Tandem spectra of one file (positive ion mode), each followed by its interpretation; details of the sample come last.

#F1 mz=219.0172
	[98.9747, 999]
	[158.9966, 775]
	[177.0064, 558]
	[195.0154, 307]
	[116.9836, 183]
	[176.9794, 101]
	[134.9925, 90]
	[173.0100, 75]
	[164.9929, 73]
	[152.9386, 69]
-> Likely metal adduct ion. Retention 1.7 min.

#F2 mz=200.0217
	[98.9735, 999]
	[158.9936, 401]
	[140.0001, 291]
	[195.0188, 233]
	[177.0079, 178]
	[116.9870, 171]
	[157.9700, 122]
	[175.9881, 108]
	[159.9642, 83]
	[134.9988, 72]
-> Likely calcium adduct ion: CaC6H10NO4+. Retention 1.8 min.

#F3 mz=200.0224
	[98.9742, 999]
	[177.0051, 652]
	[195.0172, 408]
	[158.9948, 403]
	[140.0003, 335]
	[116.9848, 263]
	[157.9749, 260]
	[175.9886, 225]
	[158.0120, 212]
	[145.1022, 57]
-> Likely calcium adduct ion: CaC6H10NO4+. Retention 1.8 min.

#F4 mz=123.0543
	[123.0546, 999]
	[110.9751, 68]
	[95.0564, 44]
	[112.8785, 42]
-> Best ion formula, uncertain: C6H7N2O+. This scan alone may not settle the call. Retention 1.8 min.

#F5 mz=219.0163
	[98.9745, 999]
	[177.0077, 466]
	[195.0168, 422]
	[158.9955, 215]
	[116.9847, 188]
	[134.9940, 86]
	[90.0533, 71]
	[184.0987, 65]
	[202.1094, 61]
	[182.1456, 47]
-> Likely metal adduct ion. Retention 1.8 min.

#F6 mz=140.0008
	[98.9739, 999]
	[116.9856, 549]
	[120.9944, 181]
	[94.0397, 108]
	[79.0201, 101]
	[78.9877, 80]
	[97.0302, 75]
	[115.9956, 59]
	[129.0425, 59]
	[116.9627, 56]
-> Likely inorganic or metal-containing ion. Retention 1.8 min.

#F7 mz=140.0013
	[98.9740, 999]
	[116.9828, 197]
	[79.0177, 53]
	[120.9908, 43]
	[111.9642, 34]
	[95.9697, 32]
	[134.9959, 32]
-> Likely inorganic or metal-containing ion. Retention 1.8 min.

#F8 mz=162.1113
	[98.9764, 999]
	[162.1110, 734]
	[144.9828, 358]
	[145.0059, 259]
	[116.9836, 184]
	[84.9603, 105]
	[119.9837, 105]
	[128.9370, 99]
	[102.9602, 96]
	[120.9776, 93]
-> Likely inorganic or metal-containing ion. This scan alone may not settle the call. Retention 1.8 min.

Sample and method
Source: Mus musculus
Acquired on: maXis
Project: CalTech murine model autism study
Tags: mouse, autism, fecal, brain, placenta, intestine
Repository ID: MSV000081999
